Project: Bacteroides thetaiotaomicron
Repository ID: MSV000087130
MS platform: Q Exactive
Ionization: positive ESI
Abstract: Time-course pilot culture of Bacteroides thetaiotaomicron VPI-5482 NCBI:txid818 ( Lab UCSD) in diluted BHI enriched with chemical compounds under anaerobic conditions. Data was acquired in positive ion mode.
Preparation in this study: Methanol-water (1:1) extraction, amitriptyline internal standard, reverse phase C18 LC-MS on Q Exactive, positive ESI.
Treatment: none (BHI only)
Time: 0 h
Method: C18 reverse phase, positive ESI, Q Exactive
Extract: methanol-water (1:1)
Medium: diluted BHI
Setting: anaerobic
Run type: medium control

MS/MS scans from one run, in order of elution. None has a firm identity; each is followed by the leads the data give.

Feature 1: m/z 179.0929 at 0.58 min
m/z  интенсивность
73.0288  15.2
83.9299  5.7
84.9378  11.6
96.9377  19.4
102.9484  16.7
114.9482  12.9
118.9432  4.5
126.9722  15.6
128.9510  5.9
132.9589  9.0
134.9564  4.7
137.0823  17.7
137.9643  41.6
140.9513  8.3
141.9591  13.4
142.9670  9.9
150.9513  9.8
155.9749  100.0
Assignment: Likely inorganic or metal-containing ion.

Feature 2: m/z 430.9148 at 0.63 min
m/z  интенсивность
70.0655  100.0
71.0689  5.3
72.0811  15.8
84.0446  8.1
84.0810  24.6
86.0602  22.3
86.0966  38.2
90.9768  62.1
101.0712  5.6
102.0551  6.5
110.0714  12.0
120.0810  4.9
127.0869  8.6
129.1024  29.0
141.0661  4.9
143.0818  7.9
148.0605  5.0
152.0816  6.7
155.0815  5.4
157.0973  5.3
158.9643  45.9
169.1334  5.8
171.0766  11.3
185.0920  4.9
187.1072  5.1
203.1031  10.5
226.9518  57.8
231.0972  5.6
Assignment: Reads as salt cluster ion (C6H6O12Na7+). This scan alone may not settle the call.

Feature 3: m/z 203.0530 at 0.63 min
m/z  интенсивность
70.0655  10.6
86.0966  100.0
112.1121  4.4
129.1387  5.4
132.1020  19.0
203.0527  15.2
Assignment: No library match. No formula scored well.

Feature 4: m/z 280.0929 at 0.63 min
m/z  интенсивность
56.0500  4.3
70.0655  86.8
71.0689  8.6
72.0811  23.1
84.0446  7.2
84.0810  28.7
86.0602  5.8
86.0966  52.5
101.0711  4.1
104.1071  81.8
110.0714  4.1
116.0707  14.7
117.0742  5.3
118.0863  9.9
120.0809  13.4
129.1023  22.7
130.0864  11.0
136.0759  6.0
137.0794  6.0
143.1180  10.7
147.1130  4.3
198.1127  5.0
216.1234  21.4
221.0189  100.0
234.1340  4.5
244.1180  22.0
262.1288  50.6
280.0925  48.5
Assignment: [M+Na]+ of C8H20NO6P; best candidate, uncertain: Glycero-3-phosphocholine, C[N+](C)(C)CCOP(=O)([O-])OCC(O)CO. Likely class: Glycerophospholipids.
Possible structures for C8H20NO6P [M+Na]+ (probability): 68% Glycero-3-phosphocholine, C[N+](C)(C)CCOP(=O)([O-])OCC(O)CO; 8% beta-glycerylphosphocholine, C[N+](C)(C)CCOP(=O)([O-])OC(CO)CO; 24% not listed
Assigned peaks: 56.0500 = C3H6N+; 70.0655 = C4H8N+; 72.0811 = C4H10N+; 84.0446 = C4H6NO+ loss of C4H14NaO5P; 84.0810 = C5H10N+ loss of C3H10NaO6P; 86.0602 = C4H8NO+ loss of C4H12NaO5P; 86.0966 = C5H12N+ loss of C3H8NaO6P; 104.1071 = C5H14NO+ loss of C3H6NaO5P; 116.0707 = C5H10NO2+ loss of C3H10NaO4P; 118.0863 = C5H12NO2+ loss of C3H8NaO4P; 120.0809 = C8H10N+ loss of H10NaO6P; 130.0864 = C6H12NO2+ loss of C2H8NaO4P; 136.0759 = C8H10NO+ loss of H10NaO5P; 221.0189 = C5H11NaO6P+ loss of C3H9N; 280.0925 = C8H20NNaO6P+ precursor

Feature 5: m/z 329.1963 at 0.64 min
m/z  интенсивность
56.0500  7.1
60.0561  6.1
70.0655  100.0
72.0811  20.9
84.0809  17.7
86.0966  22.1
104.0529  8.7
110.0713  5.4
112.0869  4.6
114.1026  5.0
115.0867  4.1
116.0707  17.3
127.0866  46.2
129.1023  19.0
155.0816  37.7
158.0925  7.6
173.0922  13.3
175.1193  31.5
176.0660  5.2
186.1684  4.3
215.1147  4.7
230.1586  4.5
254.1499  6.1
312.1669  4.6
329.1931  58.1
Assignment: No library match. No formula scored well. Small ions: 158.0925 C6H12N3O2+, 155.0816 C7H11N2O2+, 129.1023 C6H13N2O+, 127.0866 C6H11N2O+, 116.0707 C5H10NO2+, 110.0713 C5H8N3+, 86.0966 C5H12N+, 84.0809 C5H10N+, 72.0811 C4H10N+, 70.0655 C4H8N+, 56.0500 C3H6N+. Commonly read as 86.0966 (leucine or isoleucine immonium), 84.0809 (lysine or pipecolate immonium), 70.0655 (proline immonium), though other structures fit.

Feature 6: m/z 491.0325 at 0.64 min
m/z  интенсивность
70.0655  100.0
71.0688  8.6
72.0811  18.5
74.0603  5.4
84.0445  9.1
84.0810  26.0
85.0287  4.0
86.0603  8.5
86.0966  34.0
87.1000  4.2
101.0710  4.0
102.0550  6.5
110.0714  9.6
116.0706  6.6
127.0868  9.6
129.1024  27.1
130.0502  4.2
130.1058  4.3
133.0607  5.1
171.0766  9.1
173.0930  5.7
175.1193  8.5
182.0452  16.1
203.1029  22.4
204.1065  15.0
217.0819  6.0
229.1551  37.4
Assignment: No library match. No formula scored well. Small ions: 171.0766 C7H11N2O3+, 129.1024 C6H13N2O+, 127.0868 C6H11N2O+, 116.0706 C5H10NO2+, 110.0714 C5H8N3+, 102.0550 C4H8NO2+, 86.0966 C5H12N+, 86.0603 C4H8NO+, 84.0810 C5H10N+, 84.0445 C4H6NO+, 74.0603 C3H8NO+, 72.0811 C4H10N+, 70.0655 C4H8N+. Commonly read as 86.0966 (leucine or isoleucine immonium), 84.0810 (lysine or pipecolate immonium), 70.0655 (proline immonium), though other structures fit.

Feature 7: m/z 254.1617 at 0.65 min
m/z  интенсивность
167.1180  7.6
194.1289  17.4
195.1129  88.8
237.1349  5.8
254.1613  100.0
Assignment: [M+H]+ of C11H19N5O2; a weak lead is Verpacamide A, NC(N)=NCCCC1NC(=O)C2CCCN2C1=O or something close to it. Likely class: Carboxylic acids and derivatives.
Possible structures for C11H19N5O2 [M+H]+ (probability): 60% Verpacamide A, NC(N)=NCCCC1NC(=O)C2CCCN2C1=O; 40% not listed
Assigned peaks: 167.1180 = C9H15N2O+ loss of C2H5N3O; 194.1289 = C10H16N3O+ loss of CH4N2O; 195.1129 = C10H15N2O2+ loss of CH5N3; 237.1349 = C11H17N4O2+ loss of NH3; 254.1613 = C11H20N5O2+ precursor

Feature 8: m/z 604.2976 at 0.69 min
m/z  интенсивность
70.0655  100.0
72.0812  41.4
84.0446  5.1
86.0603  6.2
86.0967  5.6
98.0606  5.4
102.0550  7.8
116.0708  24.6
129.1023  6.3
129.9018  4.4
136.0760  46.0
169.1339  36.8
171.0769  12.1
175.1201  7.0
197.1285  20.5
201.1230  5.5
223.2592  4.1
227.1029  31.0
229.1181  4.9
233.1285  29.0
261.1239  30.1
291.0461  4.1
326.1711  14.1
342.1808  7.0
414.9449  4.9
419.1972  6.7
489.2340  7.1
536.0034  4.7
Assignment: Likely beta-casochemotide-1, CC(C)C(NC(=O)C1CCCN1C(=O)C(N)Cc1ccc(O)cc1)C(=O)NC(CCC(=O)O)C(=O)N1CCCC1C(=O)O or a close isomer (C29H41N5O9, [M+H]+). Likely class: Polypeptides.
Possible structures for C29H41N5O9 [M+H]+ (probability): 75% beta-casochemotide-1, CC(C)C(NC(=O)C1CCCN1C(=O)C(N)Cc1ccc(O)cc1)C(=O)NC(CCC(=O)O)C(=O)N1CCCC1C(=O)O; 25% not listed
Assigned peaks: 70.0655 = C4H8N+; 72.0812 = C4H10N+; 84.0446 = C4H6NO+; 86.0603 = C4H8NO+; 86.0967 = C5H12N+; 98.0606 = C5H8NO+; 102.0550 = C4H8NO2+; 116.0708 = C5H10NO2+; 129.1023 = C6H13N2O+; 136.0760 = C8H10NO+; 169.1339 = C9H17N2O+; 171.0769 = C7H11N2O3+; 197.1285 = C10H17N2O2+; 201.1230 = C9H17N2O3+; 227.1029 = C10H15N2O4+; 229.1181 = C10H17N2O4+; 233.1285 = C13H17N2O2+; 261.1239 = C14H17N2O3+; 291.0461 = C9H11N2O9+; 326.1711 = C15H24N3O5+; 342.1808 = C19H24N3O3+; 489.2340 = C24H33N4O7+ loss of C5H9NO2

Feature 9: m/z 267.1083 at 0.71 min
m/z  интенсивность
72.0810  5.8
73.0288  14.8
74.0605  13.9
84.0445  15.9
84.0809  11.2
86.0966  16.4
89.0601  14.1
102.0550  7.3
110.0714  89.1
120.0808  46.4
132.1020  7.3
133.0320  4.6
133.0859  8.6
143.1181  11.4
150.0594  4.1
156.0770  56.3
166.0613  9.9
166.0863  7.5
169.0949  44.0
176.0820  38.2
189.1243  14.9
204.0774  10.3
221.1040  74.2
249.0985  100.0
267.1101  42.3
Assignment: [M+H]+ of C11H14N4O4; a weak lead is O=C1CCC(C(=O)NC(Cc2cnc[nH]2)C(=O)O)N1 or something close to it. Likely class: Carboxylic acids and derivatives.
Possible structures for C11H14N4O4 [M+H]+ (probability): 34% O=C1CCC(C(=O)NC(Cc2cnc[nH]2)C(=O)O)N1; 66% not listed
Assigned peaks: 72.0810 = C4H10N+ loss of C7H5N3O4; 73.0288 = C3H5O2+ loss of C8H10N4O2; 74.0605 = C3H8NO+ loss of C8H7N3O3; 84.0445 = C4H6NO+ loss of C7H9N3O3; 84.0809 = C5H10N+ loss of C6H5N3O4; 86.0966 = C5H12N+ loss of C6H3N3O4; 89.0601 = C4H9O2+ loss of C7H6N4O2; 102.0550 = C4H8NO2+ loss of C7H7N3O2; 110.0714 = C5H8N3+ loss of C6H7NO4; 120.0808 = C8H10N+ loss of C3H5N3O4; 156.0770 = C6H10N3O2+ loss of C5H5NO2; 166.0613 = C7H8N3O2+ loss of C4H7NO2; 166.0863 = C9H12NO2+ loss of C2H3N3O2; 176.0820 = C9H10N3O+ loss of C2H5NO3; 204.0774 = C10H10N3O2+ loss of CH5NO2; 221.1040 = C10H13N4O2+ loss of CH2O2; 249.0985 = C11H13N4O3+ loss of H2O; 267.1101 = C11H15N4O4+ precursor

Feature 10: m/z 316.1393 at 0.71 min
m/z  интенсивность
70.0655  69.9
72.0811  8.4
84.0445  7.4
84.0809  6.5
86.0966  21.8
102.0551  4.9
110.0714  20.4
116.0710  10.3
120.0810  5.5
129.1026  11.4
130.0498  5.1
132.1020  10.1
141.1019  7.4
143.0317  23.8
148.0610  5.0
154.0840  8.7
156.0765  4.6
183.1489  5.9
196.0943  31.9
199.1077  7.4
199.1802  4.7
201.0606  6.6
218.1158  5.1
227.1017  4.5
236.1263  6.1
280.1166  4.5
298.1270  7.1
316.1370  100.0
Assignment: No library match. No formula scored well. Small ions: 156.0765 C6H10N3O2+, 148.0610 C5H10NO4+, 132.1020 C6H14NO2+, 130.0498 C5H8NO3+, 129.1026 C6H13N2O+, 120.0810 C8H10N+, 116.0710 C5H10NO2+, 110.0714 C5H8N3+, 102.0551 C4H8NO2+, 86.0966 C5H12N+, 84.0809 C5H10N+, 84.0445 C4H6NO+, 72.0811 C4H10N+, 70.0655 C4H8N+. Commonly read as 110.0714 (histidine immonium), 86.0966 (leucine or isoleucine immonium), 70.0655 (proline immonium), though other structures fit.

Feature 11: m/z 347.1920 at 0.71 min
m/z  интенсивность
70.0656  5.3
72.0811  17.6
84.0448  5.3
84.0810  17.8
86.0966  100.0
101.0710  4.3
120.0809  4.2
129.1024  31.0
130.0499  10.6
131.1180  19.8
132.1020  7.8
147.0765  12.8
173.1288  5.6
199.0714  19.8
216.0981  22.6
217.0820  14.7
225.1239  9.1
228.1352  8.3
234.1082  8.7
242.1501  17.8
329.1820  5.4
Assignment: [M+H]+ of C14H26N4O6; a weak lead is Ile-Gln-Ser, CCC(C)C(N)C(=O)NC(CCC(N)=O)C(=O)NC(CO)C(=O)O or something close to it. Likely class: Polypeptides.
Possible structures for C14H26N4O6 [M+H]+ (probability): 20% Ile-Gln-Ser, CCC(C)C(N)C(=O)NC(CCC(N)=O)C(=O)NC(CO)C(=O)O; 12% Leu-Gln-Ser, CC(C)CC(N)C(=O)NC(CCC(N)=O)C(=O)NC(CO)C(=O)O; 68% not listed
Assigned peaks: 70.0656 = C4H8N+; 72.0811 = C4H10N+; 84.0448 = C4H6NO+; 84.0810 = C5H10N+; 86.0966 = C5H12N+; 101.0710 = C4H9N2O+; 120.0809 = C8H10N+; 129.1024 = C6H13N2O+; 130.0499 = C5H8NO3+; 131.1180 = C6H15N2O+; 132.1020 = C6H14NO2+; 147.0765 = C5H11N2O3+; 173.1288 = C8H17N2O2+ loss of C6H10N2O4; 199.0714 = C8H11N2O4+ loss of C6H16N2O2; 216.0981 = C8H14N3O4+ loss of C6H13NO2; 217.0820 = C8H13N2O5+ loss of C6H14N2O; 225.1239 = C11H17N2O3+ loss of C3H10N2O3; 228.1352 = C10H18N3O3+ loss of C4H9NO3; 234.1082 = C8H16N3O5+ loss of C6H11NO; 242.1501 = C11H20N3O3+ loss of C3H7NO3; 329.1820 = C14H25N4O5+ loss of H2O

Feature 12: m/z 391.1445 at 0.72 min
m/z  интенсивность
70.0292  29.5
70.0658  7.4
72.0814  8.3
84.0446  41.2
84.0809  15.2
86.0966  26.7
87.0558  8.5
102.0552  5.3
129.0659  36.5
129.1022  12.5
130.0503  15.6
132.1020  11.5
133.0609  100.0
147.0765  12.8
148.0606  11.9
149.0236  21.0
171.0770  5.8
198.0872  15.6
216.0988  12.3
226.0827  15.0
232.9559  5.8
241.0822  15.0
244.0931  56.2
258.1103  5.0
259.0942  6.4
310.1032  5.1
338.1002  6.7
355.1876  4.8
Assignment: [M+H]+ of C14H22N4O9; a weak lead is Asp-Gln-Glu, NC(=O)CCC(NC(=O)C(N)CC(=O)O)C(=O)NC(CCC(=O)O)C(=O)O or something close to it.
Assigned peaks: 70.0292 = C3H4NO+; 70.0658 = C4H8N+; 72.0814 = C4H10N+; 84.0446 = C4H6NO+; 84.0809 = C5H10N+; 86.0966 = C5H12N+; 87.0558 = C3H7N2O+; 102.0552 = C4H8NO2+; 129.0659 = C5H9N2O2+; 129.1022 = C6H13N2O+; 130.0503 = C5H8NO3+; 132.1020 = C6H14NO2+; 133.0609 = C4H9N2O3+; 147.0765 = C5H11N2O3+; 148.0606 = C5H10NO4+; 149.0236 = C8H5O3+; 171.0770 = C7H11N2O3+; 198.0872 = C8H12N3O3+ loss of C6H11NO6; 216.0988 = C8H14N3O4+ loss of C6H9NO5; 226.0827 = C9H12N3O4+ loss of C5H11NO5; 241.0822 = C10H13N2O5+ loss of C4H10N2O4; 244.0931 = C9H14N3O5+ loss of C5H9NO4; 310.1032 = C13H16N3O6+ loss of CH7NO3

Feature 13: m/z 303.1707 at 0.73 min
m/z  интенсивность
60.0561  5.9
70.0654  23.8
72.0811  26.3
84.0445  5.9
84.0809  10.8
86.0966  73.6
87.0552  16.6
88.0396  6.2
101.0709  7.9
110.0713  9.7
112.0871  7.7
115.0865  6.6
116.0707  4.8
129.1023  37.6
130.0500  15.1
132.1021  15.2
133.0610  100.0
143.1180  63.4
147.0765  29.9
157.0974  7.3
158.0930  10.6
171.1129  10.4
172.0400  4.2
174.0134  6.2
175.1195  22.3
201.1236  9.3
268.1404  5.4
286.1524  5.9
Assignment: Tentative composition C17H23N2O3+. This spectrum alone may not be enough to confirm it.
Assigned peaks: 70.0654 = C4H8N+; 72.0811 = C4H10N+; 84.0445 = C4H6NO+; 84.0809 = C5H10N+; 86.0966 = C5H12N+; 87.0552 = C3H7N2O+; 88.0396 = C3H6NO2+; 101.0709 = C4H9N2O+; 115.0865 = C5H11N2O+ loss of C12H12O2; 116.0707 = C5H10NO2+ loss of C12H13NO; 129.1023 = C6H13N2O+ loss of C11H10O2; 130.0500 = C5H8NO3+ loss of C12H15N; 132.1021 = C6H14NO2+ loss of C11H9NO; 133.0610 = C4H9N2O3+ loss of C13H14; 143.1180 = C7H15N2O+ loss of C10H8O2; 147.0765 = C5H11N2O3+ loss of C12H12; 157.0974 = C7H13N2O2+ loss of C10H10O; 171.1129 = C8H15N2O2+ loss of C9H8O; 172.0400 = C10H6NO2+ loss of C7H17NO; 201.1236 = C9H17N2O3+ loss of C8H6

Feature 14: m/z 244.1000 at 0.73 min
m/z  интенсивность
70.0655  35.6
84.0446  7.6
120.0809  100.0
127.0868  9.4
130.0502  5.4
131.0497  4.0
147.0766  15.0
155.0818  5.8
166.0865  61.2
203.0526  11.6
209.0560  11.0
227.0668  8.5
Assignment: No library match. Tentative formulas, best first: C11H18NO3S+, score 0.78. Top candidate: [M+H]+ of C11H17NO3S. If C11H18NO3S+: fragments: 166.0865 C9H12NO2+, 131.0497 C9H7O+, 130.0502 C5H8NO3+, 120.0809 C8H10N+, 84.0446 C4H6NO+, 70.0655 C4H8N+.

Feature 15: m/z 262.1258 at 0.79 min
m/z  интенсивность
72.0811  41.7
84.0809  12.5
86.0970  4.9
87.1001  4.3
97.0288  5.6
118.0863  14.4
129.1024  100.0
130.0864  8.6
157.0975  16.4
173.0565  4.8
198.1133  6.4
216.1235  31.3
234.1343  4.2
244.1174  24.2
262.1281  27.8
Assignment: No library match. No formula scored well. Small ions: 157.0975 C7H13N2O2+, 129.1024 C6H13N2O+, 118.0863 C5H12NO2+, 84.0809 C5H10N+, 72.0811 C4H10N+.

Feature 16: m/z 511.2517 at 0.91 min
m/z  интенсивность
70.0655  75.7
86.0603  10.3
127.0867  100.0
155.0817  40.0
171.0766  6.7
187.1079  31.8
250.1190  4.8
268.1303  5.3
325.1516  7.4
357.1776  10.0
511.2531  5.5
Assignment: [M+H]+ of C22H34N6O8; a weak lead is CC(NC(=O)C1CCCN1C(=O)CNC(=O)C1CC(O)CN1C(=O)C1CCCN1C(=O)CN)C(=O)O or something close to it. Likely class: Polypeptides.
Possible structures for C22H34N6O8 [M+H]+ (probability): 65% CC(NC(=O)C1CCCN1C(=O)CNC(=O)C1CC(O)CN1C(=O)C1CCCN1C(=O)CN)C(=O)O; 35% not listed
Assigned peaks: 70.0655 = C4H8N+; 86.0603 = C4H8NO+; 127.0867 = C6H11N2O+; 155.0817 = C7H11N2O2+; 171.0766 = C7H11N2O3+; 187.1079 = C8H15N2O3+; 250.1190 = C12H16N3O3+; 268.1303 = C12H18N3O4+; 325.1516 = C14H21N4O5+ loss of C8H14N2O3; 357.1776 = C15H25N4O6+ loss of C7H10N2O2; 511.2531 = C22H35N6O8+ precursor

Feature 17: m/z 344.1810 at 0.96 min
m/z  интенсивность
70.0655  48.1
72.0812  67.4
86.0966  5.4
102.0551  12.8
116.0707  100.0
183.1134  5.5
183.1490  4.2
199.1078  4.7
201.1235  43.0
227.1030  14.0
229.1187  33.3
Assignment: Ion C15H26N3O6+, likely [M+H]+ of C15H25N3O6; structure open. Likely class: Carboxylic acids and derivatives.
Assigned peaks: 70.0655 = C4H8N+; 72.0812 = C4H10N+; 86.0966 = C5H12N+; 102.0551 = C4H8NO2+; 116.0707 = C5H10NO2+; 183.1134 = C9H15N2O2+ loss of C6H11NO4; 183.1490 = C10H19N2O+ loss of C5H7NO5; 199.1078 = C9H15N2O3+ loss of C6H11NO3; 201.1235 = C9H17N2O3+ loss of C6H9NO3; 227.1030 = C10H15N2O4+ loss of C5H11NO2; 229.1187 = C10H17N2O4+ loss of C5H9NO2

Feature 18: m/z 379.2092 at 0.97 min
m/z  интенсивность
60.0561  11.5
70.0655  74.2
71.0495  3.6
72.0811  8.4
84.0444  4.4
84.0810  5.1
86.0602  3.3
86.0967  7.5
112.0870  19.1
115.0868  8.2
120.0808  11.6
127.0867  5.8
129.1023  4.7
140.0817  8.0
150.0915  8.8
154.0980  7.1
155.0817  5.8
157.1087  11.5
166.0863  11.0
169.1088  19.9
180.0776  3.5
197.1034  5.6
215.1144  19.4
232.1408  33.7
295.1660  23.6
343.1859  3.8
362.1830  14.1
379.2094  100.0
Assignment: Likely Arg-Gly-Phe, NC(N)=NCCCC(N)C(=O)NCC(=O)NC(Cc1ccccc1)C(=O)O or a close isomer (C17H26N6O4, [M+H]+). Likely class: Polypeptides.
Possible structures for C17H26N6O4 [M+H]+ (probability): 72% Arg-Gly-Phe, NC(N)=NCCCC(N)C(=O)NCC(=O)NC(Cc1ccccc1)C(=O)O; 28% not listed
Assigned peaks: 70.0655 = C4H8N+; 71.0495 = C4H7O+; 72.0811 = C4H10N+; 84.0444 = C4H6NO+; 84.0810 = C5H10N+; 86.0602 = C4H8NO+; 86.0967 = C5H12N+; 112.0870 = C5H10N3+; 115.0868 = C5H11N2O+; 120.0808 = C8H10N+; 127.0867 = C6H11N2O+; 129.1023 = C6H13N2O+; 140.0817 = C6H10N3O+; 150.0915 = C9H12NO+; 154.0980 = C7H12N3O+; 155.0817 = C7H11N2O2+; 157.1087 = C6H13N4O+; 166.0863 = C9H12NO2+; 169.1088 = C7H13N4O+; 180.0776 = C8H10N3O2+ loss of C9H17N3O2; 197.1034 = C8H13N4O2+ loss of C9H14N2O2; 215.1144 = C8H15N4O3+ loss of C9H12N2O; 232.1408 = C8H18N5O3+ loss of C9H9NO; 362.1830 = C17H24N5O4+ loss of NH3; 379.2094 = C17H27N6O4+ precursor

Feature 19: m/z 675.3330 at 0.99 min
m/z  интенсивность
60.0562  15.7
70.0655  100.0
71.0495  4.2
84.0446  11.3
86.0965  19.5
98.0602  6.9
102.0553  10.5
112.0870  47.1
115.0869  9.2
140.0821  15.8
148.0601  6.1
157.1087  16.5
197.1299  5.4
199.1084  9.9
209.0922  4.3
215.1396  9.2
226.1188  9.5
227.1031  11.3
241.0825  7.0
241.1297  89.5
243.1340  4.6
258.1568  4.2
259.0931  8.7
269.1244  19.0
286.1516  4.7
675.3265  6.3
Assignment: [M+H]+ of C27H46N8O12; a weak lead is CC(C)CC(NC(=O)C(CCC(=O)O)NC(=O)C(N)CCCN=C(N)N)C(=O)NC(CCC(=O)O)C(=O)NC(CCC(=O)O)C(=O)O or something close to it. Likely class: Polypeptides.
Assigned peaks: 70.0655 = C4H8N+; 71.0495 = C4H7O+; 84.0446 = C4H6NO+; 86.0965 = C5H12N+; 98.0602 = C5H8NO+; 102.0553 = C4H8NO2+; 112.0870 = C5H10N3+; 115.0869 = C5H11N2O+; 140.0821 = C6H10N3O+; 148.0601 = C5H10NO4+; 157.1087 = C6H13N4O+; 199.1084 = C9H15N2O3+; 209.0922 = C10H13N2O3+; 215.1396 = C10H19N2O3+; 226.1188 = C10H16N3O3+; 227.1031 = C10H15N2O4+; 241.1297 = C10H17N4O3+; 258.1568 = C10H20N5O3+; 269.1244 = C11H17N4O4+; 286.1516 = C11H20N5O4+; 675.3265 = C27H47N8O12+ precursor
